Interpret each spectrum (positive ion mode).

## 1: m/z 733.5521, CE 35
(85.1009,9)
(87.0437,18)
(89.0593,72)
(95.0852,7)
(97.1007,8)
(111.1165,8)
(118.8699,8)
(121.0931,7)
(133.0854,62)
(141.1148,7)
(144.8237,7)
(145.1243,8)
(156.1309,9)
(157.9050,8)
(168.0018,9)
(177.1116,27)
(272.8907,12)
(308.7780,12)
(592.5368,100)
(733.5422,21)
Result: Best ion formula, uncertain: C40H79NO8P+. What was isolated is the M+1 isotope of that ion. The spectrum may be mixed. It comes off at 8.3 min.

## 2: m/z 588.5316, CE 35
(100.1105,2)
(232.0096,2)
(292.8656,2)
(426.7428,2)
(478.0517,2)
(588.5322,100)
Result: Ion formula C36H71NNaO3+; adduct and structure open. This ion alone may not settle the call. It comes off at 8.3 min.

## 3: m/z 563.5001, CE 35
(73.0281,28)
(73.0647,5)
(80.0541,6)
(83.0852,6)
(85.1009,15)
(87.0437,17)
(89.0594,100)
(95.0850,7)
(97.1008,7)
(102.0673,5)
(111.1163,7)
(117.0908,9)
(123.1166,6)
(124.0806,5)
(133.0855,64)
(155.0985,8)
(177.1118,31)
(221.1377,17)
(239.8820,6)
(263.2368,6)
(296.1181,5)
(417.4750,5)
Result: Best ion formula, uncertain: C36H67O4+. It comes off at 8.3 min.
Fragment ions: 263.2368 = C18H31O+; 123.1166 = C9H15+; 117.0908 = C6H13O2+; 111.1163 = C8H15+; 97.1008 = C7H13+; 95.0850 = C7H11+; 87.0437 = C4H7O2+; 85.1009 = C6H13+; 83.0852 = C6H11+; 73.0647 = C4H9O+; 73.0281 = C3H5O2+

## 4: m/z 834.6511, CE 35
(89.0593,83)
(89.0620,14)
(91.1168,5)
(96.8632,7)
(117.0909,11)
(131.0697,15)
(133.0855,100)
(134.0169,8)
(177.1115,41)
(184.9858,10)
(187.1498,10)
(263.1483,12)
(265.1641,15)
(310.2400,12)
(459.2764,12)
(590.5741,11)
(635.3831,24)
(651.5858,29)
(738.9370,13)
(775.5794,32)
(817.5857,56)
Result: Ion formula C47H91N2NaO6P+; adduct and structure open. What was isolated is the M+1 isotope of that ion. It comes off at 8.3 min.

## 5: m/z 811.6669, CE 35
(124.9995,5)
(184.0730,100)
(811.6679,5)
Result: Likely formula C47H91N2O6P ([M+H]+, ion C47H92N2O6P+). Likely class: Sphingolipids. It comes off at 8.4 min.
Fragment ions: 811.6679 = C47H92N2O6P+ precursor; 184.0730 = C5H15NO4P+; 124.9995 = C2H6O4P+

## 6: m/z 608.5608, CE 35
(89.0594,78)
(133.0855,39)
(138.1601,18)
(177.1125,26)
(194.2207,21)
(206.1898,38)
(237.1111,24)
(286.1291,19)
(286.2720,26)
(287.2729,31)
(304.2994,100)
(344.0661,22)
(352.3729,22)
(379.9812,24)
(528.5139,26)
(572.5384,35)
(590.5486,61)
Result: Best ion formula, uncertain: C38H74NO4+. It comes off at 8.3 min.
Fragment ions: 590.5486 = C38H72NO3+ (loss of H2O); 572.5384 = C38H70NO2+ (loss of 2 H2O); 528.5139 = C36H66NO+ (loss of C2H8O3); 304.2994 = C21H38N+; 287.2729 = C21H35+; 286.2720 = C17H36NO2+; 206.1898 = C14H24N+

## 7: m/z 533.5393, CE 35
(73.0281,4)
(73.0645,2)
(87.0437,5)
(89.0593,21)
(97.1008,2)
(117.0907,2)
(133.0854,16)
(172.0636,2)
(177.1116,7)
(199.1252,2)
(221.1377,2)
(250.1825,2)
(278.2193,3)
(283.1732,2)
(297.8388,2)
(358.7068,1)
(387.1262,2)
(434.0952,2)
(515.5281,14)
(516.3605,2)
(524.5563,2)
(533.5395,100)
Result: Neutral losses: H2O to 515.5281. Small ions: 117.0907 C6H13O2+, 97.1008 C7H13+, 89.0593 C4H9O2+, 87.0437 C4H7O2+, 73.0645 C4H9O+, 73.0281 C3H5O2+. Often a marker: 89.0593 (polyethylene glycol unit); isomers are possible. The spectrum may be mixed. It comes off at 8.3 min.

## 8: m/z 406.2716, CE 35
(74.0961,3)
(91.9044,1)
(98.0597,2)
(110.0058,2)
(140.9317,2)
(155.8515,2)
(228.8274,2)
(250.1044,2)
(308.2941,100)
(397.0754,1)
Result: Likely formula C20H40NO5P ([M+H]+, ion C20H41NO5P+). This scan alone may not settle the call. It comes off at 8.2 min.
Fragment ions: 308.2941 = C20H38NO+ (loss of H3PO4)

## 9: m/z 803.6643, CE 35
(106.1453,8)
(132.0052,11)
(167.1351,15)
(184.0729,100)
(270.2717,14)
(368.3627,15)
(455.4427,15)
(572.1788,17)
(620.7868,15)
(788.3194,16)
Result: Best ion formula, uncertain: C45H92N2O7P+. This scan alone may not settle the call. It comes off at 8.3 min.
Fragment ions: 455.4427 = C29H59O3+; 184.0729 = C5H15NO4P+

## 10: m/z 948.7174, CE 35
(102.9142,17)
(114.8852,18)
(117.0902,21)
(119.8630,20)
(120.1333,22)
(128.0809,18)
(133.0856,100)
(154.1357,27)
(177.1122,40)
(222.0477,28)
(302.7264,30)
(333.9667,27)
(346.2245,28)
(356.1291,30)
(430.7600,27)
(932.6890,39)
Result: Small ions: 128.0809 C5H10N3O+. It comes off at 8.4 min.

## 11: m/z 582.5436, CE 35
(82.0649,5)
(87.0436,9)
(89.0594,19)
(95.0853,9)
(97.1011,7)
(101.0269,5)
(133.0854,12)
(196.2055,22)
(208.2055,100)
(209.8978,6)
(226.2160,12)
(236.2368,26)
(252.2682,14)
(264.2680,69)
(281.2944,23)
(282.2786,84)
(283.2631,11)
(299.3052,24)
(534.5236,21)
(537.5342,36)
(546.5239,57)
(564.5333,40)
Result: Likely formula C36H71NO4 ([M+H]+, ion C36H72NO4+). The spectrum may be mixed. It comes off at 8.2 min.
Fragment ions: 564.5333 = C36H70NO3+ (loss of H2O); 546.5239 = C36H68NO2+ (loss of 2 H2O); 534.5236 = C35H68NO2+ (loss of CH4O2); 283.2631 = C18H35O2+; 282.2786 = C18H36NO+; 264.2680 = C18H34N+; 252.2682 = C17H34N+; 236.2368 = C16H30N+; 226.2160 = C14H28NO+; 208.2055 = C14H26N+; 196.2055 = C13H26N+; 97.1011 = C7H13+; 95.0853 = C7H11+; 87.0436 = C4H7O2+; 82.0649 = C5H8N+

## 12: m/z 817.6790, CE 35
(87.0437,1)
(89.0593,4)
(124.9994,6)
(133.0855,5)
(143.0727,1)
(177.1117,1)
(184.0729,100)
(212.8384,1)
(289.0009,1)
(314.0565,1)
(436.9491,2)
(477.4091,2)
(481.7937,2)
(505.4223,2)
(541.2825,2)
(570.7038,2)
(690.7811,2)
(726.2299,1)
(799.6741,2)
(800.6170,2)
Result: Tentatively the lipid PC O-38:2 (C46H90NO7P, [M+NH4]+). It comes off at 8.3 min.
Fragment ions: 184.0729 = C5H15NO4P+; 124.9994 = C2H6O4P+

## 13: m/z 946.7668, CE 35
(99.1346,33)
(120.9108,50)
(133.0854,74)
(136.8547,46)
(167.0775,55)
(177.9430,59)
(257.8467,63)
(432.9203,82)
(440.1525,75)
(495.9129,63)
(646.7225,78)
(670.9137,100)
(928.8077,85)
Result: Best ion formula, uncertain: C57H104NO9+. This scan alone may not settle the call. Much of the strong signal is not assigned to this ion. It comes off at 8.3 min.

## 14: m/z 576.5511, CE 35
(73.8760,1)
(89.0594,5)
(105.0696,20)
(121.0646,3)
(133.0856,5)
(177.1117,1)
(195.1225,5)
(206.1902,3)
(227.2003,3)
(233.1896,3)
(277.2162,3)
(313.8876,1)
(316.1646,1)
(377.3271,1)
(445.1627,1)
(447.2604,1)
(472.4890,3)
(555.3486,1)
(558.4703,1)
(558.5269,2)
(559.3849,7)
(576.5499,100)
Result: Small ions: 121.0646 C8H9O+, 105.0696 C8H9+, 89.0594 C4H9O2+. Often a marker: 89.0594 (polyethylene glycol unit); isomers are possible. It comes off at 8.3 min.

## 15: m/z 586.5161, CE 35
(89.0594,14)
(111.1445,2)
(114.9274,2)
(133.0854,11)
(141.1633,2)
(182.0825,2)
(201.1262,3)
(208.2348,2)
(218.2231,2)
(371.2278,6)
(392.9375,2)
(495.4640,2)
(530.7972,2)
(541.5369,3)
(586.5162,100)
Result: Probably Cer 36:2;O2, C36H69NO3, as [M+Na]+. This ion alone may not settle the call. It comes off at 8.3 min.
Fragment ions: 586.5162 = C36H69NNaO3+ precursor; 201.1262 = C14H17O+; 141.1633 = C10H21+

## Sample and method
Organism or sample type: Homo sapiens
Acquired on: Obitrap ID-X Tribrid
Material: tibial bone
Method: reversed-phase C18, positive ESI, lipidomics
Decomposition stage: Skeletonised
Clinical group: deceased body donor
Time: 219 days post-mortem
Study: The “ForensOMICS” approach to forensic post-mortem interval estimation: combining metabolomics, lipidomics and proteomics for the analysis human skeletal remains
